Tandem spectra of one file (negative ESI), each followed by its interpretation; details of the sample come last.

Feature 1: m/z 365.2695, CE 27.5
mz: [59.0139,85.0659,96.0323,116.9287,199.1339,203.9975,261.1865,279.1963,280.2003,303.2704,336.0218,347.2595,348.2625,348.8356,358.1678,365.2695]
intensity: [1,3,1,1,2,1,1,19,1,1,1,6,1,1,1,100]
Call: Composition C22H37O4-; not identified further.

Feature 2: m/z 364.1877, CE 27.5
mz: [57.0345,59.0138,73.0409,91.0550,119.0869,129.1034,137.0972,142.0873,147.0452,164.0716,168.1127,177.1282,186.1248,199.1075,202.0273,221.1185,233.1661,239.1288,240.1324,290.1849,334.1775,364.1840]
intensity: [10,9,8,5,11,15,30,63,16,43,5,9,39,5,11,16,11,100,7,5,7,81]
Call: By mass alone: 142.0873 C7H12NO2-, 137.0972 C9H13O-, 129.1034 C6H13N2O-, 119.0869 C9H11-, 73.0409 C2H5N2O-, 59.0138 C2H3O2-, 57.0345 C3H5O-. Formula: undetermined. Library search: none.

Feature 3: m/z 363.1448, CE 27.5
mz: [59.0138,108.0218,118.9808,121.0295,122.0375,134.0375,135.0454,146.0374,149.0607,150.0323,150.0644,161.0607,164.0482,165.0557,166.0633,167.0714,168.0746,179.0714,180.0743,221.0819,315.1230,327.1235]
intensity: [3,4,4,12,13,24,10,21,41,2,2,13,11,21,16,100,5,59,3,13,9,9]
ion: [null,null,null,"C7H5O2-","C7H6O2-•","C8H6O2-•","C8H7O2-","C9H6O2-•","C9H9O2-",null,null,"C10H9O2-","C9H8O3-•","C9H9O3- (C10H14O4 lost)","C9H10O3-•","C9H11O3- (C10H12O4 lost)",null,"C10H11O3- (C9H12O4 lost)",null,"C12H13O4- (C7H10O3 lost)",null,null]
Call: Likely COc1cc(C(O)C(CO)Oc2ccc(CCCO)cc2O)ccc1O (C19H24O7, [M-H]-). Estimated probability 0.72.
Ranked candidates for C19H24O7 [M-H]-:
- COc1cc(C(O)C(CO)Oc2ccc(CCCO)cc2O)ccc1O (0.72)
- something else (0.28)

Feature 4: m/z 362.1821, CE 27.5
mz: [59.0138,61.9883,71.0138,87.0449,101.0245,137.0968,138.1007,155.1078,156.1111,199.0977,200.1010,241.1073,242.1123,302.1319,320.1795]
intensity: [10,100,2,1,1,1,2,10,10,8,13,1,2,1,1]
ion: ["C2H3O2-",null,null,null,null,null,null,"C9H15O2-",null,"C10H15O4- (C6H13NO4 lost)",null,null,null,null,null]
Call: Ion formula probably C16H28NO8-. Estimated probability 0.78.

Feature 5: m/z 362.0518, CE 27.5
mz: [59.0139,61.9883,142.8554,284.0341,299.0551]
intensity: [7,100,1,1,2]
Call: Likely inorganic or metal-containing ion. Estimated probability 0.80.

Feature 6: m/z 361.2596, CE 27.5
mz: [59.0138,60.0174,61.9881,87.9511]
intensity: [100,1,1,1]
ion: ["C2H3O2-",null,null,null]
Call: Ion formula probably C19H37O6-. Estimated probability 0.87.

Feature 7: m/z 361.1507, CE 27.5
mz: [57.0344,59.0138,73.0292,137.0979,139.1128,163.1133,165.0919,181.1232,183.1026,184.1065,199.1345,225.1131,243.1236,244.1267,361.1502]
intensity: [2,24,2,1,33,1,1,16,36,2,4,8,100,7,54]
ion: [null,"C2H3O2-",null,null,"C9H15O-",null,null,"C11H17O2- (C5H8O7 lost)","C10H15O3- (C6H10O6 lost)",null,"C11H19O3- (C5H6O6 lost)","C12H17O4- (C4H8O5 lost)",null,null,"C16H25O9- precursor"]
Call: Ion C16H25O9-, likely [M-H]- of C16H26O9; structure open. Estimated probability 0.95.

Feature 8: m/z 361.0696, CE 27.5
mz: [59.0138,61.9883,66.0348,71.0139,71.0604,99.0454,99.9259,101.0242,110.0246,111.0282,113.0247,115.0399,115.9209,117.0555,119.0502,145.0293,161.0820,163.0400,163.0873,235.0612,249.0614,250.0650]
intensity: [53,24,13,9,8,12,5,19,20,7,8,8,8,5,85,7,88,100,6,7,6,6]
ion: ["C2H3O2-",null,null,"C3H3O2-",null,"C5H7O2-",null,"C4H5O3-",null,null,"C5H5O3-","C5H7O3-",null,"C5H9O3-","C8H7O-","C9H5O2-","C7H13O4- (C8H5ClO4 lost)","C9H7O3- (C6H11ClO5 lost)",null,"C12H11O5- (C3H7ClO3 lost)",null,null]
Call: Ion formula probably C15H18ClO8-. Estimated probability 0.86.

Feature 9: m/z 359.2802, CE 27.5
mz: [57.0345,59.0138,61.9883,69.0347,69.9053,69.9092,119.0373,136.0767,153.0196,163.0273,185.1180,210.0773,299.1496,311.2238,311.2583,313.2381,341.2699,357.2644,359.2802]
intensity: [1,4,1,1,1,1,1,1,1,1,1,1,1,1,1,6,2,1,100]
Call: Composition C20H39O5-; not identified further.

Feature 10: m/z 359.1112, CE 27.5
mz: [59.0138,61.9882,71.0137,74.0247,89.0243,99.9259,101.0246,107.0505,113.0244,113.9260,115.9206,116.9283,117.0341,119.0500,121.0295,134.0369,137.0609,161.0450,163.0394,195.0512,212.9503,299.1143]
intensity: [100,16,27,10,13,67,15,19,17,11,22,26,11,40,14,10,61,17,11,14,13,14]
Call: By mass alone: 121.0295 C7H5O2-, 113.0244 C5H5O3-, 107.0505 C7H7O-, 101.0246 C4H5O3-, 89.0243 C3H5O3-, 74.0247 C2H4NO2-, 71.0137 C3H3O2-, 59.0138 C2H3O2-. Formula: undetermined. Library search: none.

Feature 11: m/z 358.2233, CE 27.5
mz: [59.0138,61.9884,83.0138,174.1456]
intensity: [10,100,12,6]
ion: ["C2H3O2-",null,"C4H3O2-",null]
Call: Ion formula probably C18H32NO6-. Estimated probability 0.83.

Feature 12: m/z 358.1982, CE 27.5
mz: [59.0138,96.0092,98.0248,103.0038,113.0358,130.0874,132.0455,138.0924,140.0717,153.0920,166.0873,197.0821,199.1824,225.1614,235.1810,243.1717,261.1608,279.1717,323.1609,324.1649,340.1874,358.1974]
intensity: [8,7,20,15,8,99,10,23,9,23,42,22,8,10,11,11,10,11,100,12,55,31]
ion: ["C2H3O2-","C4H2NO2-","C4H4NO2-","C3H3O4-","C4H5N2O2-","C6H12NO2-","C8H6NO-","C8H12NO-","C7H10NO2-","C9H13O2-","C9H12NO2- (C7H16N2O4 lost)","C10H13O4- (C6H15N3O2 lost)","C11H23N2O- (C5H5NO5 lost)","C12H21N2O2- (C4H7NO4 lost)",null,"C12H23N2O3- (C4H5NO3 lost)","C15H21N2O2- (CH7NO4 lost)","C15H23N2O3- (CH5NO3 lost)",null,null,null,"C16H28N3O6- precursor"]
Call: Composition C16H28N3O6-; not identified further. Likely class: Polypeptides. Estimated probability 1.00.

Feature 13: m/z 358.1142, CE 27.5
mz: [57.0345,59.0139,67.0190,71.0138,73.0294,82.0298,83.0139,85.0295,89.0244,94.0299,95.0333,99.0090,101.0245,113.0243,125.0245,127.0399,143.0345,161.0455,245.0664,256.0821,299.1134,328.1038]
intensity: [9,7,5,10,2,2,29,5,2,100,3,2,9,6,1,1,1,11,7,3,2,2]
ion: ["C3H5O-","C2H3O2-","C4H3O-","C3H3O2-",null,null,"C4H3O2-","C4H5O2-",null,"C5H4NO-",null,null,"C4H5O3-","C5H5O3-",null,null,null,"C6H9O5- (C9H11NO4 lost)",null,null,null,null]
Call: Ion formula probably C15H20NO9-. Estimated probability 0.83.

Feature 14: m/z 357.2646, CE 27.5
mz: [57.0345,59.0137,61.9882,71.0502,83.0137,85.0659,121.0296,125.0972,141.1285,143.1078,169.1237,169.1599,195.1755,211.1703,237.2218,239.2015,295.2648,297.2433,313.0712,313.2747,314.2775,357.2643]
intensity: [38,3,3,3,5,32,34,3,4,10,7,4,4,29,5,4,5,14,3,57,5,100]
ion: ["C3H5O-","C2H3O2-",null,"C4H7O-","C4H3O2-","C5H9O-","C7H5O2-","C8H13O-","C9H17O-","C8H15O2-","C10H17O2- (C10H20O3 lost)","C11H21O- (C9H16O4 lost)","C13H23O- (C7H14O4 lost)","C13H23O2- (C7H14O3 lost)",null,"C15H27O2- (C5H10O3 lost)","C19H35O2- (CH2O3 lost)",null,null,null,null,"C20H37O5- precursor"]
Call: Composition C20H37O5-; not identified further. Estimated probability 1.00.

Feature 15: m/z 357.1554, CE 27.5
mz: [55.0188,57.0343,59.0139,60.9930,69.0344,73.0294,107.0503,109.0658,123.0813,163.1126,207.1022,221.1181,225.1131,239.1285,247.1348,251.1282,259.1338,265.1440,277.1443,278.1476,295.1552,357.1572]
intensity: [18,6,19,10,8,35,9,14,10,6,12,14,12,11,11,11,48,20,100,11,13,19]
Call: Ion formula probably C17H25O8-.

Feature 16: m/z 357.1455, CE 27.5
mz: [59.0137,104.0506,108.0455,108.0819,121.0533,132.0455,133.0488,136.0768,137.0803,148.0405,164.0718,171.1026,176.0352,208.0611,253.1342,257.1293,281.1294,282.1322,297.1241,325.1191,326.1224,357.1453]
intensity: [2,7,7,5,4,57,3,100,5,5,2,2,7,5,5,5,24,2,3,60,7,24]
ion: [null,"C7H6N-","C6H6NO-","C7H10N-",null,"C8H6NO-",null,"C8H10NO-",null,"C8H6NO2-",null,null,"C9H6NO3- (C10H15NO2 lost)",null,null,null,null,null,null,null,null,"C19H21N2O5- precursor"]
Call: Ion formula probably C19H21N2O5-. Estimated probability 0.51.

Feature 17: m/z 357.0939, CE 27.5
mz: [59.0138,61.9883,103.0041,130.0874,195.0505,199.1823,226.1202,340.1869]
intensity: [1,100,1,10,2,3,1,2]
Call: By mass alone: 130.0874 C6H12NO2-. Ranked ion formulas (unconfirmed): C14H17N2O9- 0.88. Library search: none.

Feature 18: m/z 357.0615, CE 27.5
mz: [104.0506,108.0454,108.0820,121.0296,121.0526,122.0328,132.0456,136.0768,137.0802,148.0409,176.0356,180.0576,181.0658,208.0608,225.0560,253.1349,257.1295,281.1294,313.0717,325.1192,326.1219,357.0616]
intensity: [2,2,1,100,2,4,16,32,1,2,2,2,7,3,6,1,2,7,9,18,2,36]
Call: By mass alone: 136.0768 C8H10NO-, 132.0456 C8H6NO-, 121.0296 C7H5O2-. Formula: undetermined. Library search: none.

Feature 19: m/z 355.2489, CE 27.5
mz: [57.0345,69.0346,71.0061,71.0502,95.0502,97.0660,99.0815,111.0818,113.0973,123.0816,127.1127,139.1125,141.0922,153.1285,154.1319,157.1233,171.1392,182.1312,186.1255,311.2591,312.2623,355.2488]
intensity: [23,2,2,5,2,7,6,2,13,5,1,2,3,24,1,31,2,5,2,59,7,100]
ion: ["C3H5O-",null,null,"C4H7O-",null,"C6H9O-","C6H11O-",null,"C7H13O-","C8H11O-",null,null,"C8H13O2-","C10H17O-",null,"C9H17O2- (C11H18O3 lost)",null,null,null,null,null,"C20H35O5- precursor"]
Call: Ion C20H35O5-, likely [M-H]- of C20H36O5; structure open. Estimated probability 0.98.

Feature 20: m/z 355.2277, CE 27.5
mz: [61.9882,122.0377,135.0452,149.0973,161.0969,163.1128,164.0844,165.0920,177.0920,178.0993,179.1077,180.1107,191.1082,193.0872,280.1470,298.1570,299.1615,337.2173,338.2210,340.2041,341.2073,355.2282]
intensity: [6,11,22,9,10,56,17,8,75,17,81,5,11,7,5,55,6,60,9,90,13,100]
ion: [null,"C7H6O2-•","C8H7O2-","C10H13O-","C11H13O- (C12H18O2 lost)","C11H15O- (C12H16O2 lost)","C10H12O2-•","C10H13O2- (C13H18O lost)","C11H13O2- (C12H18O lost)",null,"C11H15O2- (C12H16O lost)",null,"C12H15O2- (C11H16O lost)","C11H13O3- (C12H18 lost)",null,null,null,null,null,null,null,"C23H31O3- precursor"]
Call: Ion C23H31O3-, likely [M-H]- of C23H32O3; structure open. Estimated probability 0.99.

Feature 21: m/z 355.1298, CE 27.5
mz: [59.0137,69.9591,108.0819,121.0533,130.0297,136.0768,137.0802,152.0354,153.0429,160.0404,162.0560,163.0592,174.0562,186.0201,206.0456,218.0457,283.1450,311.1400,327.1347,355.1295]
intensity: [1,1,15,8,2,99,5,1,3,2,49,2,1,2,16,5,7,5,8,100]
ion: [null,null,"C7H10N-",null,null,"C8H10NO-",null,null,null,null,"C9H8NO2- (C10H11NO3 lost)",null,null,null,"C10H8NO4- (C9H11NO lost)","C11H8NO4- (C8H11NO lost)",null,null,null,"C19H19N2O5- precursor"]
Call: Ion C19H19N2O5-, likely [M-H]- of C19H20N2O5; structure open. Estimated probability 0.70.
Ranked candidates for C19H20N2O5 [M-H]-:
- C=CCN1CC2(C(=O)O)CN(C(=O)c3ccc4c(c3)CCO4)CC2C1=O (0.34)
- C=CCN1CC2(C(=O)O)CN(C(=O)c3cccc4c3OCC4)CC2C1=O (0.11)
- O=C(NC(C(=O)O)c1ccc2c(c1)CCO2)c1noc2c1CCCCC2 (0.04)
- CC(=O)c1ccccc1NC(=O)COC(=O)c1[nH]c(C)c(C(C)=O)c1C (0.03)
- something else (0.48)

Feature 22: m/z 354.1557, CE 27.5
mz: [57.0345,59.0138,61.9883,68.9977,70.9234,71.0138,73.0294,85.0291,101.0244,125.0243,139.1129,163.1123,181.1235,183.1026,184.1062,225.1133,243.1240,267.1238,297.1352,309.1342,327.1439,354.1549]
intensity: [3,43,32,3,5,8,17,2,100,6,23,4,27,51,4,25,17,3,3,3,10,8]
ion: [null,"C2H3O2-",null,null,null,"C3H3O2-","C3H5O2-",null,"C4H5O3-","C6H5O3-","C9H15O-",null,"C11H17O2- (C6H7NO5 lost)","C10H15O3- (C7H9NO4 lost)",null,"C12H17O4- (C5H7NO3 lost)","C12H19O5- (C5H5NO2 lost)",null,null,null,null,"C17H24NO7- precursor"]
Call: Ion formula probably C17H24NO7-. Estimated probability 0.79.

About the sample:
Species named by the depositors: Sedum alfredii
Acquired on: Q Exactive
Dataset: Reference metabolome of Sedum alfredii, several tissues, redundant spectra removed
